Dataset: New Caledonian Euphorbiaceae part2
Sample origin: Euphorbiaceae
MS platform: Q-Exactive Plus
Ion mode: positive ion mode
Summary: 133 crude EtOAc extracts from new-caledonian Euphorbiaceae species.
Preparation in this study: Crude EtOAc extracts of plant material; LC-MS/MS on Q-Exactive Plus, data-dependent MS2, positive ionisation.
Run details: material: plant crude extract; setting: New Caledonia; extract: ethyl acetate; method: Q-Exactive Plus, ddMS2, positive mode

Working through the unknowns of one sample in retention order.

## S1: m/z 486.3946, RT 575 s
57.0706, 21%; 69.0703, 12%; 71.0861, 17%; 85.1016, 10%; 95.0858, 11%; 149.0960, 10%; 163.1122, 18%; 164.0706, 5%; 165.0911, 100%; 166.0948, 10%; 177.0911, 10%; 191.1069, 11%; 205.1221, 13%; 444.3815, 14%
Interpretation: Small ions: 163.1122 C11H15O+, 149.0960 C10H13O+, 95.0858 C7H11+, 85.1016 C6H13+, 71.0861 C5H11+, 69.0703 C5H9+.

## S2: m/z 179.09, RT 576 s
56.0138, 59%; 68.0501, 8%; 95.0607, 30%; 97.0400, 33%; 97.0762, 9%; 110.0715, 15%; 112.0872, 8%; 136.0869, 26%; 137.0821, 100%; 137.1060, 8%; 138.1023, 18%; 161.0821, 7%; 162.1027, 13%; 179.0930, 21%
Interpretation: Small ions: 137.0821 C6H9N4+, 112.0872 C5H10N3+, 110.0715 C5H8N3+, 97.0762 C5H9N2+, 97.0400 C4H5N2O+, 95.0607 C5H7N2+, 68.0501 C4H6N+. Often a marker: 110.0715 (histidine immonium); isomers are possible.

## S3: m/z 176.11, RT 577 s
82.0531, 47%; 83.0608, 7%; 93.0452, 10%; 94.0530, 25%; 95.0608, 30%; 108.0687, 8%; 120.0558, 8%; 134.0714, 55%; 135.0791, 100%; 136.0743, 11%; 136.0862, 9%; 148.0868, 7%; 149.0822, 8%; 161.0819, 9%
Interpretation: Unassigned.

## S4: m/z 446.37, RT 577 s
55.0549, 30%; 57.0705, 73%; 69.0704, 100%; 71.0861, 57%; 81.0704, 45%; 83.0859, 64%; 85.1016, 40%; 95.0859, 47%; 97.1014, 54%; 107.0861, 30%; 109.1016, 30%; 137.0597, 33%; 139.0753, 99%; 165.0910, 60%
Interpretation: Small ions: 109.1016 C8H13+, 107.0861 C8H11+, 97.1014 C7H13+, 95.0859 C7H11+, 85.1016 C6H13+, 83.0859 C6H11+, 81.0704 C6H9+, 71.0861 C5H11+, 69.0704 C5H9+, 57.0705 C4H9+, 55.0549 C4H7+.

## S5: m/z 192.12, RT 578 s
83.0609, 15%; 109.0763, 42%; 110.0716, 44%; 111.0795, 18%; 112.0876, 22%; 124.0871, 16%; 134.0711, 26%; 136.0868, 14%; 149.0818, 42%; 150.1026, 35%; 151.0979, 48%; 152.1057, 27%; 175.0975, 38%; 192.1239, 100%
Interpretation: No annotation.

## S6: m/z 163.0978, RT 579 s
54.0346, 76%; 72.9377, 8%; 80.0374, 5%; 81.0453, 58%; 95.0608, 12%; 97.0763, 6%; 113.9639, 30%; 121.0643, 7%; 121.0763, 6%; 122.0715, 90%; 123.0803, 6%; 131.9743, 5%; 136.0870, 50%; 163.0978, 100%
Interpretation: Small ions: 136.0870 C7H10N3+, 123.0803 C8H11O+, 122.0715 C6H8N3+, 121.0763 C7H9N2+, 95.0608 C5H7N2+, 81.0453 C4H5N2+.

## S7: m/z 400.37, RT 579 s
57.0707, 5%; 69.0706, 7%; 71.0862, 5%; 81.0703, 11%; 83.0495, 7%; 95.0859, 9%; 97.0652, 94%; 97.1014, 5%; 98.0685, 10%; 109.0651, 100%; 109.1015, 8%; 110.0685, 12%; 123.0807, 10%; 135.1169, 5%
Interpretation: Small ions: 135.1169 C10H15+, 123.0807 C8H11O+, 109.1015 C8H13+, 109.0651 C7H9O+, 97.1014 C7H13+, 97.0652 C6H9O+, 95.0859 C7H11+, 83.0495 C5H7O+, 81.0703 C6H9+, 71.0862 C5H11+, 69.0706 C5H9+.

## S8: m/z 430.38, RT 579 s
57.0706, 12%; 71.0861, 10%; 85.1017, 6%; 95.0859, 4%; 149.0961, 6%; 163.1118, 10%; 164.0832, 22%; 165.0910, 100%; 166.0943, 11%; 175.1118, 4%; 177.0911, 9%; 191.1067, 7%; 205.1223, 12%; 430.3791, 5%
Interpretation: Small ions: 163.1118 C11H15O+, 149.0961 C10H13O+, 85.1017 C6H13+, 71.0861 C5H11+. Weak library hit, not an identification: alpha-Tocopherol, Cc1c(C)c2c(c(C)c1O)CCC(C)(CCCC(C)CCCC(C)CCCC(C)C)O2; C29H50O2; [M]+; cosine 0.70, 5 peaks.

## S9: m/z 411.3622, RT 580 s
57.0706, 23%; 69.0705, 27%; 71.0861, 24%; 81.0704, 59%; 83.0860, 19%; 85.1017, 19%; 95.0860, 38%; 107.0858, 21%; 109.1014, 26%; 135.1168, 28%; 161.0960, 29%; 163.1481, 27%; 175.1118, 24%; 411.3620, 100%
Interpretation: Small ions: 163.1481 C12H19+, 135.1168 C10H15+, 109.1014 C8H13+, 107.0858 C8H11+, 95.0860 C7H11+, 85.1017 C6H13+, 83.0860 C6H11+, 81.0704 C6H9+, 71.0861 C5H11+, 69.0705 C5H9+. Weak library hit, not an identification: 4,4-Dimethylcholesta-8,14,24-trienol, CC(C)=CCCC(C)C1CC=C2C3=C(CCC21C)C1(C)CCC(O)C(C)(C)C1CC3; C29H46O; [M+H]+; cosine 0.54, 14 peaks.

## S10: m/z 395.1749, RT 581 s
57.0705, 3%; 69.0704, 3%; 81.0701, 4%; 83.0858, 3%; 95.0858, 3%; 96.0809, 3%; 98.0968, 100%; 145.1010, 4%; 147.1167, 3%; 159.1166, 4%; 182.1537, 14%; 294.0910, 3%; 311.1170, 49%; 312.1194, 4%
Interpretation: Small ions: 98.0968 C6H12N+.

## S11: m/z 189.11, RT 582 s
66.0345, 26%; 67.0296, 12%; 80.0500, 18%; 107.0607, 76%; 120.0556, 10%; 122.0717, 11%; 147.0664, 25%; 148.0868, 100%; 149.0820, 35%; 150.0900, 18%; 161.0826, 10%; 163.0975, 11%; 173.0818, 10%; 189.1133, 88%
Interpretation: Small ions: 122.0717 C6H8N3+, 107.0607 C6H7N2+, 80.0500 C5H6N+, 67.0296 C3H3N2+, 66.0345 C4H4N+.

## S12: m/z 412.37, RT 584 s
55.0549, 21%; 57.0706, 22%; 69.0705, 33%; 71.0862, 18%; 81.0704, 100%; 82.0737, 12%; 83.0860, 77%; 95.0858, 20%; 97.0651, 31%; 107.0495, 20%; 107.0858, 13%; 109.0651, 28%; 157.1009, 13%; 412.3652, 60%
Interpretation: Small ions: 157.1009 C12H13+, 109.0651 C7H9O+, 107.0858 C8H11+, 107.0495 C7H7O+, 97.0651 C6H9O+, 95.0858 C7H11+, 83.0860 C6H11+, 81.0704 C6H9+, 71.0862 C5H11+, 69.0705 C5H9+.

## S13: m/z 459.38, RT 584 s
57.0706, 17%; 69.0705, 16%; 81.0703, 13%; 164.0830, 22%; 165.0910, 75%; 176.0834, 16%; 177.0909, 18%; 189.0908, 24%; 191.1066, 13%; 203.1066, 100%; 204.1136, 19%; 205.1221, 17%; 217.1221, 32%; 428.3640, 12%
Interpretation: Small ions: 81.0703 C6H9+, 69.0705 C5H9+.

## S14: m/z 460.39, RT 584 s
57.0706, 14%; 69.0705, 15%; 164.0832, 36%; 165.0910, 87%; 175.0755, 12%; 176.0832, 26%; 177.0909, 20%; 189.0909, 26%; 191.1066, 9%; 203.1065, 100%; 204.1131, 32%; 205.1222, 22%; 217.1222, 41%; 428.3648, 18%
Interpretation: Small ions: 69.0705 C5H9+.

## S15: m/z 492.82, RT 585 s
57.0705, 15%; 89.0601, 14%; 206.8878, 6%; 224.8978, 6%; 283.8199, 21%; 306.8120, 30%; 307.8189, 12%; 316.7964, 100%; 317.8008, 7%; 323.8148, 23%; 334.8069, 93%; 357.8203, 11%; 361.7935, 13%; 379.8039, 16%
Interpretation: Likely inorganic or metal-containing ion. Estimated probability 0.80.

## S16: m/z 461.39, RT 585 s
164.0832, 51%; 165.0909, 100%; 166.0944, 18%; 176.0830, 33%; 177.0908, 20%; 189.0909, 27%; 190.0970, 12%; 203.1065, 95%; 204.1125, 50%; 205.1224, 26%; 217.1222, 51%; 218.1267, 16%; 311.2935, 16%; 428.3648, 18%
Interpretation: No annotation.

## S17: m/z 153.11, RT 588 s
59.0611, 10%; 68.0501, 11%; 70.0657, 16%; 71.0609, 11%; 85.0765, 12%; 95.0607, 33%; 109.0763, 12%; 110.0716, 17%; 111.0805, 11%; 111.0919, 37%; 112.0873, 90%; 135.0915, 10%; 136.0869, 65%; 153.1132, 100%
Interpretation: Small ions: 85.0765 C4H9N2+, 71.0609 C3H7N2+, 70.0657 C4H8N+. Often a marker: 70.0657 (proline immonium); isomers are possible.

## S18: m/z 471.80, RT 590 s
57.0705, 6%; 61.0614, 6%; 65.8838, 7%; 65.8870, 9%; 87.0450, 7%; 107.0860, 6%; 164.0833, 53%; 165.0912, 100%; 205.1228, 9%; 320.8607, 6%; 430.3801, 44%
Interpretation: Small ions: 107.0860 C8H11+, 57.0705 C4H9+.

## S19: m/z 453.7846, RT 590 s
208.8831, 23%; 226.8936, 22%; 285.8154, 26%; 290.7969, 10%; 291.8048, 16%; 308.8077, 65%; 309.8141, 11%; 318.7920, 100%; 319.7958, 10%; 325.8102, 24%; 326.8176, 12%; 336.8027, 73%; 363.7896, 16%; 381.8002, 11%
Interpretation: Likely inorganic or metal-containing ion. Estimated probability 0.80.

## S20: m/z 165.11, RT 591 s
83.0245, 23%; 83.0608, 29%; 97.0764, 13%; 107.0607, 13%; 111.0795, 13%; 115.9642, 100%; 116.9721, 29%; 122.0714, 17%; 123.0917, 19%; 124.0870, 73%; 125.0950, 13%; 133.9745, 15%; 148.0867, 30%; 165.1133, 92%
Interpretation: Small ions: 97.0764 C5H9N2+, 83.0608 C4H7N2+.

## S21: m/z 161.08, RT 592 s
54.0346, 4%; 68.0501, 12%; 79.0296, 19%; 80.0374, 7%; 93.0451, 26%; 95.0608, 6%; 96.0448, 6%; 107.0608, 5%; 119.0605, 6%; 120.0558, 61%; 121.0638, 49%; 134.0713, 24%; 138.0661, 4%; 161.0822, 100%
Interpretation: Small ions: 107.0608 C6H7N2+, 96.0448 C5H6NO+, 95.0608 C5H7N2+, 93.0451 C5H5N2+, 79.0296 C4H3N2+, 68.0501 C4H6N+.

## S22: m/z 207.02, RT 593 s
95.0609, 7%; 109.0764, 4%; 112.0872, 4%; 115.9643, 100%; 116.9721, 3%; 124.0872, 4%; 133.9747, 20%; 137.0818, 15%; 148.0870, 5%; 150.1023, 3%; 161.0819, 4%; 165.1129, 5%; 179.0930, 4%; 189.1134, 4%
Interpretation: Not annotated.

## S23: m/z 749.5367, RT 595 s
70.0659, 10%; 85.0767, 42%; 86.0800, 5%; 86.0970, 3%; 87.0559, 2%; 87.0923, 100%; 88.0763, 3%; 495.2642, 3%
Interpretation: Small ions: 87.0923 C4H11N2+, 85.0767 C4H9N2+.

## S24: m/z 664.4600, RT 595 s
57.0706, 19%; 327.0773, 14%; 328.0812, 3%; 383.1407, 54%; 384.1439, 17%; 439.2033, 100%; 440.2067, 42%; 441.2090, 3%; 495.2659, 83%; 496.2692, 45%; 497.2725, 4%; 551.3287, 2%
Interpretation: [M+H]+ of C42H63O4P, probably Tris(2,4-di-tert-butylphenyl)phosphate, CC(C)(C)c1ccc(OP(=O)(Oc2ccc(C(C)(C)C)cc2C(C)(C)C)Oc2ccc(C(C)(C)C)cc2C(C)(C)C)c(C(C)(C)C)c1. Class: Organic phosphoric acids and derivatives. The selected precursor is its M+1 isotope peak. Estimated probability 0.77.

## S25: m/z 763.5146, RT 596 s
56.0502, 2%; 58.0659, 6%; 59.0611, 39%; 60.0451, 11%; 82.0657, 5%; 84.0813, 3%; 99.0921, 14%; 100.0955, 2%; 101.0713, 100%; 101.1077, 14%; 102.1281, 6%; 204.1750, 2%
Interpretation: Small ions: 102.1281 C6H16N+, 101.1077 C5H13N2+, 101.0713 C4H9N2O+, 99.0921 C5H11N2+, 82.0657 C5H8N+.

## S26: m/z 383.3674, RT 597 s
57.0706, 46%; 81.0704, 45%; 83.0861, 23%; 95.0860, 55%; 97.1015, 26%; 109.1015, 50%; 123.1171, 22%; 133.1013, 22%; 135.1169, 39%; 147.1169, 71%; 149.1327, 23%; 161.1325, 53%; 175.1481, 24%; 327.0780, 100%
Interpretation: Small ions: 161.1325 C12H17+, 149.1327 C11H17+, 147.1169 C11H15+, 135.1169 C10H15+, 133.1013 C10H13+, 123.1171 C9H15+, 109.1015 C8H13+, 97.1015 C7H13+, 95.0860 C7H11+, 83.0861 C6H11+, 81.0704 C6H9+.

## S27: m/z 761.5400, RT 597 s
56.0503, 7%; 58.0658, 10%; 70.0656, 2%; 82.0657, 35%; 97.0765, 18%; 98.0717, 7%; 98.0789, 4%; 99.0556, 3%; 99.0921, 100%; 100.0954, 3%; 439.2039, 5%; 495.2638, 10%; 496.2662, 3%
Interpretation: Small ions: 99.0921 C5H11N2+, 98.0717 C4H8N3+, 97.0765 C5H9N2+, 82.0657 C5H8N+.

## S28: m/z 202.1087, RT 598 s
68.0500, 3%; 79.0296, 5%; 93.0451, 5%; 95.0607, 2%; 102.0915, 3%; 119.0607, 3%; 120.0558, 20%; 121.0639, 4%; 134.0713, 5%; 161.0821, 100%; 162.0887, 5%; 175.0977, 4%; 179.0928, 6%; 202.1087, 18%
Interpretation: Small ions: 161.0821 C8H9N4+, 120.0558 C6H6N3+, 93.0451 C5H5N2+, 79.0296 C4H3N2+.

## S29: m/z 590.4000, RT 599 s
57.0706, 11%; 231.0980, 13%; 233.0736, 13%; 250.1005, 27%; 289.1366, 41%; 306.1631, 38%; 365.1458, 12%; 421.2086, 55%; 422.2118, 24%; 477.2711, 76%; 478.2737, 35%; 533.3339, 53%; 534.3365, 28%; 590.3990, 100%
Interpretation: Tentatively CCCCCCCCSc1nc(Nc2cc(C(C)(C)C)c(O)c(C(C)(C)C)c2)nc(SCCCCCCCC)n1 (C33H56N4OS2, [M+H]+). Class: Thioethers. The selected precursor is its M+1 isotope peak. Estimated probability 0.63.
